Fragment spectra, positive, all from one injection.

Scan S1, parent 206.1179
162.0550:100[C9H8NO2+] 206.1179:97[C12H16NO2+ precursor] 184.9699:15 108.0446:8[C6H6NO+] 156.9748:6 162.0914:5[C10H12NO+] 202.9806:5 84.9597:4 190.0501:4 174.9857:4 148.0759:4 84.0809:3 160.0392:3 189.1028:3
ID: C12H16NO2+; most likely C12H15NO2 as [M+H]+. No structure assigned. A better scan would help confirm this. Confidence 0.77. It comes off at 43 s.
Chance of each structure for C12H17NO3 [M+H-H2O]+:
12% Bucetin, CCOc1ccc(NC(=O)CC(C)O)cc1
88% other

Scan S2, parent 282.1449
268.1292:100[C12H18N3O4+] 84.0810:28[C5H10N+] 282.1447:24[C13H20N3O4+ precursor] 177.1027:18[C10H13N2O+] 222.1239:17[C11H16N3O2+] 249.0869:17 269.1331:14 204.1135:14[C11H14N3O+] 266.1866:11 81.0337:11[C5H5O+] 203.0822:8[C11H11N2O2+] 223.1080:8[C11H15N2O3+] 72.0811:7[C4H10N+] 124.0873:7[C6H10N3+] 136.0763:6[C8H10NO+] 250.1189:6[C12H16N3O3+] 125.0713:5[C6H9N2O+] 69.0702:5[C5H9+] 267.0974:4 223.1440:4[C12H19N2O2+] 120.0559:4 130.0868:4 142.0978:4 139.0506:3 81.0450:3 108.0556:3 95.0605:3 110.0714:3
ID: Tentative composition C13H20N3O4+. This spectrum alone may not be enough to confirm it. Confidence 0.59. It comes off at 44 s.

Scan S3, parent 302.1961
102.0915:100[C5H12NO+] 302.1965:38[C15H28NO5+ precursor] 123.1171:26[C9H15+] 86.0965:8[C5H12N+] 62.0605:7[C2H8NO+] 81.0701:6[C6H9+] 159.1129:6 103.0947:5 72.0811:5[C4H10N+] 84.0809:4[C5H10N+] 185.1655:4 128.1073:3
ID: Tentatively CC1(C)CC(OC(=O)CCC(=O)O)CC(C)(C)N1CCO (C15H27NO5, [M+H]+). Confidence 0.64. It comes off at 44 s.
Chance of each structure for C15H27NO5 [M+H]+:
64% CC1(C)CC(OC(=O)CCC(=O)O)CC(C)(C)N1CCO
5% CC1(C)CC(O)CC(C)(C)N1CCOC(=O)CCC(=O)O
4% CCON1C(C)(C)CC(OC(=O)CCC(=O)O)CC1(C)C
3% CC(O)N1C(C)(C)CC(OC(=O)CCC(=O)O)CC1(C)C
24% other

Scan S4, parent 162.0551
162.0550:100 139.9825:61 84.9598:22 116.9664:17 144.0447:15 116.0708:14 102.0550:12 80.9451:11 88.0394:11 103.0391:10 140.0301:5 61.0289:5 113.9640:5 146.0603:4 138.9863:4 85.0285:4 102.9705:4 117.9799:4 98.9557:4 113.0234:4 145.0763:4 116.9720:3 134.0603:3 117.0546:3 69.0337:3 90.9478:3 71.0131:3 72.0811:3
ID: Tentative composition C9H8NO2+. It comes off at 44 s.

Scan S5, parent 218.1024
130.0502:100[C5H8NO3+] 148.0607:53[C5H10NO4+] 172.9524:43 84.0445:38[C4H6NO+] 102.0550:23[C4H8NO2+] 154.9417:16 127.0394:11[C6H7O3+] 122.0682:10 132.1023:10[C6H14NO2+] 72.0811:9[C4H10N+] 86.0965:9[C5H12N+] 74.0603:9[C3H8NO+] 71.0494:9[C4H7O+] 190.9630:8 175.1233:8 60.0449:7[C2H6NO+] 200.0923:7[C9H14NO4+] 218.1024:7[C9H16NO5+ precursor] 196.9327:7 172.1331:6 84.0809:6[C5H10N+] 131.0536:6 173.1288:6 149.0640:5 145.0495:5[C6H9O4+] 121.0650:5[C8H9O+] 199.0800:4 120.0810:4[C8H10N+]
ID: Tentatively 2-(butanoylamino)pentanedioic acid, CCCC(=O)NC(CCC(=O)O)C(=O)O or a related isomer (C9H15NO5, [M+H]+). Likely class: Carboxylic acids and derivatives. Confidence 0.59. It comes off at 45 s.
Chance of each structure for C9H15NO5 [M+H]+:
44% 2-(butanoylamino)pentanedioic acid, CCCC(=O)NC(CCC(=O)O)C(=O)O
56% other

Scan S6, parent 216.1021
121.0650:100[C8H9O+] 96.0444:29[C5H6NO+] 198.0766:27 216.1020:24[C13H14NO2+ precursor] 130.0502:19 122.0684:10 70.0654:9[C4H8N+] 148.0608:9 84.0445:9[C4H6NO+] 72.0811:7 170.0815:5 93.0699:5[C7H9+] 116.0708:4[C5H10NO2+] 102.0551:4 199.0797:4 125.0235:3 101.0234:3
ID: Tentative composition C13H14NO2+. Confidence 0.62. It comes off at 45 s.

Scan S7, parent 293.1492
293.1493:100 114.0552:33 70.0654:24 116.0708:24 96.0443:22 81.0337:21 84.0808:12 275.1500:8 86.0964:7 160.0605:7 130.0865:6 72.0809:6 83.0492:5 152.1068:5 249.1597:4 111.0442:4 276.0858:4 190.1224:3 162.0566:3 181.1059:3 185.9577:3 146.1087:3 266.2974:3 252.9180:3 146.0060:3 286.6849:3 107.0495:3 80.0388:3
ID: Mass differences fit CO2 to 249.1597. Low-mass fragments fit 160.0605 C6H10NO4+, 152.1068 C9H14NO+, 130.0865 C6H12NO2+, 116.0708 C5H10NO2+, 114.0552 C5H8NO2+, 111.0442 C6H7O2+, 107.0495 C7H7O+, 96.0443 C5H6NO+, 86.0964 C5H12N+, 84.0808 C5H10N+, 83.0492 C5H7O+, 81.0337 C5H5O+, 72.0809 C4H10N+, 70.0654 C4H8N+. Possible markers: 86.0964 (leucine or isoleucine immonium), 84.0808 (lysine or pipecolate immonium), 70.0654 (proline immonium). Candidate ion formulas, none certain: C15H21N2O4+ 0.33. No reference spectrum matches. It comes off at 46 s.

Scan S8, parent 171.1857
100.1122:100[C6H14N+] 142.1467:59 148.9772:54 130.9668:42 171.1857:21[C10H23N2+ precursor] 89.0710:16 107.9506:15 125.0600:14 113.1075:13[C6H13N2+] 150.0143:12 125.9612:12 72.0810:11[C4H10N+] 72.0446:11 111.0805:11 86.0965:11[C5H12N+] 89.9399:10 149.9614:9 126.0917:8 126.0552:8 84.9598:8 122.0195:7 111.0441:6 83.0857:6[C6H11+] 154.0861:6 153.0549:6 121.0077:6 131.9512:6 128.1436:5[C8H18N+]
ID: C10H23N2+; most likely C10H22N2 as [M+H]+. No structure assigned. Confidence 0.78. It comes off at 46 s.

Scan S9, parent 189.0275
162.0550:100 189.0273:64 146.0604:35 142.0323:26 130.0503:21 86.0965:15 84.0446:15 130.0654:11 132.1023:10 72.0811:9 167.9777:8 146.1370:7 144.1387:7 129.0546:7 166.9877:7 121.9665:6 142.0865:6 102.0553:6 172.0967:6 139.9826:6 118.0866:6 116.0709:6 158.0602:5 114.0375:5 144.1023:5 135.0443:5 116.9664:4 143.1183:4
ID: Tentative composition C7H6N2NaO3+. This ion alone may not settle the call. Much of the strong signal is not assigned to this ion. It comes off at 47 s.

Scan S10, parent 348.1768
189.0873:100[C7H13N2O4+] 217.0819:74[C8H13N2O5+] 126.0553:48[C6H8NO2+] 171.0765:41[C7H11N2O3+] 86.0966:35[C5H12N+] 154.0500:35[C7H8NO3+] 60.0448:26[C2H6NO+] 132.1022:23[C6H14NO2+] 70.0654:15[C4H8N+] 268.8917:14 144.0658:11[C6H10NO3+] 243.1339:11[C11H19N2O4+] 84.0809:10[C5H10N+] 199.0718:9[C8H11N2O4+] 70.0291:7[C3H4NO+] 190.0909:7 185.1658:7[C10H21N2O+] 142.9484:7 250.8801:7 279.1357:7 94.9756:6 130.0869:6[C6H12NO2+] 74.0603:5[C3H8NO+] 211.2183:5 191.8708:5 131.1422:5 71.0587:5 102.0549:5[C4H8NO2+]
ID: Tentatively Ser-Glu-Ile, CCC(C)C(NC(=O)C(CCC(=O)O)NC(=O)C(N)CO)C(=O)O or a related isomer (C14H25N3O7, [M+H]+). Confidence 0.51. It comes off at 47 s.
Chance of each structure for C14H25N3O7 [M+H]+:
24% Ser-Glu-Leu, CC(C)CC(NC(=O)C(CCC(=O)O)NC(=O)C(N)CO)C(=O)O
7% Ser-Glu-Ile, CCC(C)C(NC(=O)C(CCC(=O)O)NC(=O)C(N)CO)C(=O)O
69% other

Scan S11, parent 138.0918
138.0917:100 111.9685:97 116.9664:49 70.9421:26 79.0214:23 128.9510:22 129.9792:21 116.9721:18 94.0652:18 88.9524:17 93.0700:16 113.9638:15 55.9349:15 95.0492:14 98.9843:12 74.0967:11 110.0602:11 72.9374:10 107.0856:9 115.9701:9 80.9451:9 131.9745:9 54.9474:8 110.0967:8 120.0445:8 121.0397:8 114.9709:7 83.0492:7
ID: Composition C8H12NO+; not identified further. A better scan would help confirm this. Much of the strong signal is not assigned to this ion. It comes off at 47 s.

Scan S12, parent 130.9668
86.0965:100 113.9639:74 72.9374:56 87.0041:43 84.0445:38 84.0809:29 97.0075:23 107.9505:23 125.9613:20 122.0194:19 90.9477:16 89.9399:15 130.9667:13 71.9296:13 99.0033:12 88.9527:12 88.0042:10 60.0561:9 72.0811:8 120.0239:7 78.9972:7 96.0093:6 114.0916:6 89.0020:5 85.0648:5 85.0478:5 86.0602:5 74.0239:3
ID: Probably not a sample metabolite as such: iron adduct ion, FeC2H5NO2+. Confidence 0.97. It comes off at 48 s.

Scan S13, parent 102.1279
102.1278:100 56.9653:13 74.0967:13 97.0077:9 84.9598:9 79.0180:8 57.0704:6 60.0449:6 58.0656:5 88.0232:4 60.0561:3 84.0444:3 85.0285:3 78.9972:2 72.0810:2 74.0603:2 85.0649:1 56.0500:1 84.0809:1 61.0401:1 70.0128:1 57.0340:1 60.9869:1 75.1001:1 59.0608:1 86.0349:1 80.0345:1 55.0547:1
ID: C6H16N+; most likely C6H15N as [M+H]+. No structure assigned. It comes off at 48 s.

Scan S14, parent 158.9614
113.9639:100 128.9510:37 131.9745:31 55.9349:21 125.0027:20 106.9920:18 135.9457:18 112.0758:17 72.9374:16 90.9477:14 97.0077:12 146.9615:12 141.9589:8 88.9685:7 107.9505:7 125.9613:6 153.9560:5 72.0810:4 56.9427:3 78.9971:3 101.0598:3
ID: Likely inorganic or metal-containing ion. Confidence 0.80. It comes off at 49 s.

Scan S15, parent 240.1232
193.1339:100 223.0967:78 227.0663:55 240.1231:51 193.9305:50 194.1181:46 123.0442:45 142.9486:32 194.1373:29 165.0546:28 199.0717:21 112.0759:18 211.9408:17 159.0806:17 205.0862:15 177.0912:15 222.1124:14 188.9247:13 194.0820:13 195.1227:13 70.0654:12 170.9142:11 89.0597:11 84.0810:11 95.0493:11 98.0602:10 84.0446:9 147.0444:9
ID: C12H18NO4+; most likely C12H17NO4 as [M+H]+. No structure assigned. It comes off at 49 s.

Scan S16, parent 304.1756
304.1768:100[C15H22N5O2+ precursor] 245.1285:82[C14H17N2O2+] 159.1128:40[C7H15N2O2+] 217.1335:26[C13H17N2O+] 287.1501:14[C15H19N4O2+] 246.1321:12 187.1082:12 72.0811:9[C4H10N+] 98.0601:8[C5H8NO+] 244.1447:6[C14H18N3O+] 120.0810:4[C8H10N+] 160.1158:4 145.0974:4[C6H13N2O2+] 200.1075:3 87.0554:3 60.0561:3
ID: C15H22N5O2+; most likely C15H21N5O2 as [M+H]+. No structure assigned. Confidence 0.72. It comes off at 50 s.
Chance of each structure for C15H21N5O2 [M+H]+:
16% N=C(N)NCCCC1NC(=O)C(Cc2ccccc2)NC1=O
84% other

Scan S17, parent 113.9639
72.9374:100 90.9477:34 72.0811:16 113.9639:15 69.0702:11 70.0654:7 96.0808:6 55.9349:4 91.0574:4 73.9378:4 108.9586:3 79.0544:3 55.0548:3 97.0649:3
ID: Probably not a sample metabolite as such: iron adduct ion, FeC2H4NO+. Confidence 0.97. It comes off at 50 s.

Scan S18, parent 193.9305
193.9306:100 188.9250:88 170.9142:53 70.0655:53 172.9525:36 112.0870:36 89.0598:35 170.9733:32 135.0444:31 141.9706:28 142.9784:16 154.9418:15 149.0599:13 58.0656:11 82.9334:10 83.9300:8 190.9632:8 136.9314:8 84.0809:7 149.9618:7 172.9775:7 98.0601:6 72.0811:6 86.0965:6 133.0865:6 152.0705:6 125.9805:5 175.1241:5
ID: Likely inorganic or metal-containing ion. Confidence 0.80. It comes off at 51 s.

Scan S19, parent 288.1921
143.1182:100[C7H15N2O+] 72.0811:60[C4H10N+] 171.1130:33[C8H15N2O2+] 81.0337:27[C5H5O+] 275.1151:9 144.1215:8 118.0865:7[C5H12NO2+] 205.1550:6[C9H21N2O3+] 74.0603:6[C3H8NO+] 84.0809:6[C5H10N+] 86.0966:5[C5H12N+] 271.0813:5 165.0549:4 152.0707:4 70.0655:4 130.0866:4 116.0707:3 264.8731:3 208.8834:3
ID: Tentatively Ala-Val-Val, CC(N)C(=O)NC(C(=O)NC(C(=O)O)C(C)C)C(C)C or a related isomer (C13H25N3O4, [M+H]+). Confidence 0.60. It comes off at 52 s.
Chance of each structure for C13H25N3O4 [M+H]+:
60% Ala-Val-Val, CC(N)C(=O)NC(C(=O)NC(C(=O)O)C(C)C)C(C)C
40% other
